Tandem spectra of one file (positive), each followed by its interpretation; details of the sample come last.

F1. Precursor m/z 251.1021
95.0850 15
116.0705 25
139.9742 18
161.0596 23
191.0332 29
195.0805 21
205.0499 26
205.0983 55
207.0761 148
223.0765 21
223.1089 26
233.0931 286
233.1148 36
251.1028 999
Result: Composition C12H15N2O4+; not identified further. Another ion of the same compound would help confirm this. Observed at 568 s.

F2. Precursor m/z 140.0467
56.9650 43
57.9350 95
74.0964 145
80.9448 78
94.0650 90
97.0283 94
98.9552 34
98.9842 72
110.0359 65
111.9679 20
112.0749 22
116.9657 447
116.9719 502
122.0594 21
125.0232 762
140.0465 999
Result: Best ion formula, uncertain: C5H11KNO+. Another ion of the same compound would help confirm this. Observed at 568 s.

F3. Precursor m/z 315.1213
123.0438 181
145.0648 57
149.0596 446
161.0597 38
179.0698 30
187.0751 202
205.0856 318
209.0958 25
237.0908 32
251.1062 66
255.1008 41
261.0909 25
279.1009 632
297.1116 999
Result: Tentatively 5-Hydroxyenterolactone, O=C1OCC(Cc2cccc(O)c2)C1Cc1cc(O)cc(O)c1 or a related isomer (C18H18O5, [M+H]+). Confidence 0.51. Observed at 568 s.
Candidates for C18H18O5 [M+H]+, with the chance of each: 4-Hydroxyenterolactone, O=C1OCC(Cc2cccc(O)c2)C1Cc1ccc(O)c(O)c1 14%; 4'-Hydroxyenterolactone, O=C1OCC(Cc2ccc(O)c(O)c2)C1Cc1cccc(O)c1 11%; 5-Hydroxyenterolactone, O=C1OCC(Cc2cccc(O)c2)C1Cc1cc(O)cc(O)c1 5%; 2'-Hydroxyenterolactone, O=C1OCC(Cc2cccc(O)c2O)C1Cc1cccc(O)c1 5%; 2-Hydroxyenterolactone, O=C1OCC(Cc2cccc(O)c2)C1Cc1cccc(O)c1O 4%; something else 61%
Peaks: 123.0438 C7H7O2+; 145.0648 C10H9O+; 149.0596 C9H9O2+; 187.0751 C12H11O2+; 205.0856 C12H13O3+; 251.1062 C17H15O2+; 255.1008 C16H15O3+; 279.1009 C18H15O3+; 297.1116 C18H17O4+

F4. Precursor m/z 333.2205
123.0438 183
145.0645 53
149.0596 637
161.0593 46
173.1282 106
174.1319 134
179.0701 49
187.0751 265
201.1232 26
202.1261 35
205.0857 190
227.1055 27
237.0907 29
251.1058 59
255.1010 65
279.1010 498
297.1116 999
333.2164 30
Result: Best ion formula, uncertain: C15H30N3O5+. The selected precursor is its M+1 isotope peak. Observed at 569 s.

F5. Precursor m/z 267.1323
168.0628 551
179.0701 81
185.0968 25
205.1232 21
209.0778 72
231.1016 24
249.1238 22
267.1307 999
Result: Best ion formula, uncertain: C11H20N2NaO4+. Confidence 0.69. Observed at 569 s.
Peaks: 168.0628 C6H11NNaO3+; 179.0701 C10H11O3+; 209.0778 C9H14NaO4+; 267.1307 C11H20N2NaO4+ (precursor)

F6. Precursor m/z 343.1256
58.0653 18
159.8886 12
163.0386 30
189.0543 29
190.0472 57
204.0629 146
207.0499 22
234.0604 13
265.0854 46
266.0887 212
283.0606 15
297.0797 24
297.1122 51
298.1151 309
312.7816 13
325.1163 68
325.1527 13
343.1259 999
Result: Best ion formula, uncertain: C16H20N2NaO5+. Another ion of the same compound would help confirm this. Confidence 0.59. Observed at 571 s.
Peaks: 58.0653 C3H8N+; 163.0386 C9H7O3+; 189.0543 C11H9O3+; 190.0472 C8H9NNaO3+; 204.0629 C9H11NNaO3+; 266.0887 C12H14N2O5+•; 325.1163 C16H18N2NaO4+; 343.1259 C16H20N2NaO5+ (precursor)

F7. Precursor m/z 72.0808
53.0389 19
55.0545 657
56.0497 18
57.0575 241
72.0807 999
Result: Likely formula C4H9N ([M+H]+, ion C4H10N+). Confidence 0.92. Observed at 571 s.
Candidates, with the chance of each: Pyrrolidine, C1CCNC1 as [M+H]+ 38%; 1-amino-2-methylpropan-2-ol, CC(C)(O)CN as [M+H-H2O]+ 5%; something else 57%
Peaks: 55.0545 C4H7+; 72.0807 C4H10N+ (precursor)

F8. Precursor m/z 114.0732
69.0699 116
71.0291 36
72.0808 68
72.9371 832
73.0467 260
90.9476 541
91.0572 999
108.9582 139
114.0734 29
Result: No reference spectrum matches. Formula: undetermined. Observed at 572 s.

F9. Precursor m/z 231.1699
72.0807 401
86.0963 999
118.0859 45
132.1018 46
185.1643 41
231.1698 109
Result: Tentatively H-Ile-Val-OH, CCC(C)C(N)C(=O)NC(C(=O)O)C(C)C or a related isomer (C11H22N2O3, [M+H]+). Confidence 0.57. Observed at 574 s.
Candidates for C11H22N2O3 [M+H]+, with the chance of each: H-Ile-Val-OH, CCC(C)C(N)C(=O)NC(C(=O)O)C(C)C 26%; Leucylvaline, CC(C)CC(N)C(=O)NC(C(=O)O)C(C)C 6%; something else 68%
Peaks: 72.0807 C4H10N+; 86.0963 C5H12N+; 118.0859 C5H12NO2+; 132.1018 C6H14NO2+; 185.1643 C10H21N2O+; 231.1698 C11H23N2O3+ (precursor)

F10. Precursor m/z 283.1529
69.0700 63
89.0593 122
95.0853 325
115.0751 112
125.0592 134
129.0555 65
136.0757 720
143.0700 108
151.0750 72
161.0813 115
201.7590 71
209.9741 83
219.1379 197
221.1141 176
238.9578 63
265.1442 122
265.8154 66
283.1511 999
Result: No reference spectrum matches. Formula: undetermined. Losses from the precursor: CH2O2 + H2O to 219.1379. Small ions: 143.0700 C7H11O3+, 136.0757 C8H10NO+, 125.0592 C7H9O2+, 115.0751 C6H11O2+, 95.0853 C7H11+, 89.0593 C4H9O2+, 69.0700 C5H9+. Observed at 574 s.

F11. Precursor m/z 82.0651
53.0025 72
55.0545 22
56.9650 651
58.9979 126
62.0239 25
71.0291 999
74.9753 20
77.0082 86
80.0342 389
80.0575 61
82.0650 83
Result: Composition C5H8N+; not identified further. Another ion of the same compound would help confirm this. Much of the strong signal is not assigned to this ion. Observed at 577 s.

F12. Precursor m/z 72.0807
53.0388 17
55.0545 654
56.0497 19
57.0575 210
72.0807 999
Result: Composition C4H10N+; not identified further. Confidence 1.00. Observed at 578 s.
Peaks: 55.0545 C4H7+; 72.0807 C4H10N+ (precursor)

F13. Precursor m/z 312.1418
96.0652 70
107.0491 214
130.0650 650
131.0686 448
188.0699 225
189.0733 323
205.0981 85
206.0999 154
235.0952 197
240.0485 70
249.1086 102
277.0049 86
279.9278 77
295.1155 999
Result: Best ion formula, uncertain: C18H19N2O3+. The selected precursor is its M+1 isotope peak. Observed at 580 s.

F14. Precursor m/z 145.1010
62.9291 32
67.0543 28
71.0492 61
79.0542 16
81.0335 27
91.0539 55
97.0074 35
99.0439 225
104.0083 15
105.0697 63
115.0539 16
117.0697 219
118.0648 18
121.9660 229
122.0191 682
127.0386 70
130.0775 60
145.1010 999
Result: Best ion formula, uncertain: C11H13+. Observed at 580 s.

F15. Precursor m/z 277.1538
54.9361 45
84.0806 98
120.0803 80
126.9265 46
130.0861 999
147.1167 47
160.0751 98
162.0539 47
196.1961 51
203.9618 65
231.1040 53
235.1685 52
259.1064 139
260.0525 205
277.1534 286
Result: Best ion formula, uncertain: C15H21N2O3+. Confidence 0.74. Observed at 580 s.
Candidates for C15H20N2O3 [M+H]+, with the chance of each: NC(Cc1ccccc1)C(=O)N1CCCCC1C(=O)O 6%; CC1(C(=O)O)CCCN1C(=O)C(N)Cc1ccccc1 5%; CC(C(=O)O)N1C(=O)C(Cc2ccccc2)NC1(C)C 4%; something else 85%
Peaks: 84.0806 C5H10N+; 120.0803 C8H10N+; 130.0861 C6H12NO2+; 147.1167 C11H15+; 160.0751 C10H10NO+; 162.0539 C9H8NO2+; 277.1534 C15H21N2O3+ (precursor)

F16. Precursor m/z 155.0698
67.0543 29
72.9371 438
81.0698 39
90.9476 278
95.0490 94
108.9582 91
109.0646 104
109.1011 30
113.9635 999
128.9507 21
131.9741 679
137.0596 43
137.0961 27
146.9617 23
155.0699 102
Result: Composition C8H11O3+; not identified further. Much of the strong signal is not assigned to this ion. Observed at 580 s.

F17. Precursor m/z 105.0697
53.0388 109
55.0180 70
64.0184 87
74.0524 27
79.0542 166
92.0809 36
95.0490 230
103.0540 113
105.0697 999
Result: Composition C8H9+; not identified further. Observed at 582 s.

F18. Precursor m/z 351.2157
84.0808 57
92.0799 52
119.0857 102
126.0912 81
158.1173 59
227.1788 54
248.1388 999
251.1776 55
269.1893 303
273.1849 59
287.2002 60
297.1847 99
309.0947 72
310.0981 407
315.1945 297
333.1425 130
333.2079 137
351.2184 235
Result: Best ion formula, uncertain: C20H31O5+. A better scan would help confirm this. Observed at 583 s.

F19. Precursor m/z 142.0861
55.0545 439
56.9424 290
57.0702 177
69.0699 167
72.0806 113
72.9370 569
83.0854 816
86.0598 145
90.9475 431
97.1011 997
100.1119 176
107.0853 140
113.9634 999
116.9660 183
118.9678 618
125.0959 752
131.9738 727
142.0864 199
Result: Best ion formula, uncertain: C7H12NO2+. A better scan would help confirm this. Much of the strong signal is not assigned to this ion. Observed at 583 s.

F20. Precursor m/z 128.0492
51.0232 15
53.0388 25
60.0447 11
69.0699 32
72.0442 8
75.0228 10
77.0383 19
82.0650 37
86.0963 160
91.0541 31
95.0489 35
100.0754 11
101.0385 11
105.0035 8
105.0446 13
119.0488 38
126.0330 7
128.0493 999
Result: Best ion formula, uncertain: C9H6N+. The call may need more than this one scan. Observed at 585 s.

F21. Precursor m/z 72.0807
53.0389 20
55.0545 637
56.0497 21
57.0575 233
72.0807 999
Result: Likely formula C4H9N ([M+H]+, ion C4H10N+). Confidence 0.92. Observed at 585 s.
Candidates, with the chance of each: Pyrrolidine, C1CCNC1 as [M+H]+ 38%; 1-amino-2-methylpropan-2-ol, CC(C)(O)CN as [M+H-H2O]+ 5%; something else 57%
Peaks: 55.0545 C4H7+; 72.0807 C4H10N+ (precursor)

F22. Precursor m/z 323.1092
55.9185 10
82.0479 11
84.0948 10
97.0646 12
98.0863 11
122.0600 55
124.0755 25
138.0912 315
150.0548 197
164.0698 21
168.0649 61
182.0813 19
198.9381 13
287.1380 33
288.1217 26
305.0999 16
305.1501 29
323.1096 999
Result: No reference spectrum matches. Formula: undetermined. Small ions: 168.0649 C8H10NO3+, 122.0600 C7H8NO+. Observed at 586 s.

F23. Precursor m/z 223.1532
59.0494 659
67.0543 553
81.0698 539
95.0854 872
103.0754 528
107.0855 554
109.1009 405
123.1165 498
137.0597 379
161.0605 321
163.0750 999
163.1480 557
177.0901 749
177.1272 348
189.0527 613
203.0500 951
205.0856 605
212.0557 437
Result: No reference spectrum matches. Formula: undetermined. Small ions: 163.1480 C12H19+, 123.1165 C9H15+, 109.1009 C8H13+, 107.0855 C8H11+, 103.0754 C5H11O2+, 95.0854 C7H11+, 81.0698 C6H9+, 67.0543 C5H7+, 59.0494 C3H7O+. Observed at 588 s.

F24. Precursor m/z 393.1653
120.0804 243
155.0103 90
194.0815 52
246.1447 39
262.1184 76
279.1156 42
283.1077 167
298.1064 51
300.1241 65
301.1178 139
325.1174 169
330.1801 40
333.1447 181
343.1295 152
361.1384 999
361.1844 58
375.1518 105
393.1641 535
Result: Likely formula C19H24N2O7 ([M+H]+, ion C19H25N2O7+). A better scan would help confirm this. Confidence 0.78. Observed at 589 s.
Peaks: 120.0804 C8H10N+; 194.0815 C10H12NO3+; 283.1077 C16H15N2O3+; 298.1064 C17H16NO4+; 301.1178 C16H17N2O4+; 325.1174 C18H17N2O4+; 333.1447 C17H21N2O5+; 361.1384 C18H21N2O6+; 393.1641 C19H25N2O7+ (precursor)

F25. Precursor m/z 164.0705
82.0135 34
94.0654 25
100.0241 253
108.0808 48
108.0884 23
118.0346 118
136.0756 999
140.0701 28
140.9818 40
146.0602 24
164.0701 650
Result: Composition C9H10NO2+; not identified further. A better scan would help confirm this. Confidence 0.98. Observed at 589 s.
Peaks: 108.0808 C7H10N+; 136.0756 C8H10NO+; 164.0701 C9H10NO2+ (precursor)

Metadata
Organism: Homo sapiens
Sample metadata: treatment: omnivore diet; material: stool; method: LC-MS/MS positive, data-dependent MS2 setting IE2; extract: lyophilized
Dataset: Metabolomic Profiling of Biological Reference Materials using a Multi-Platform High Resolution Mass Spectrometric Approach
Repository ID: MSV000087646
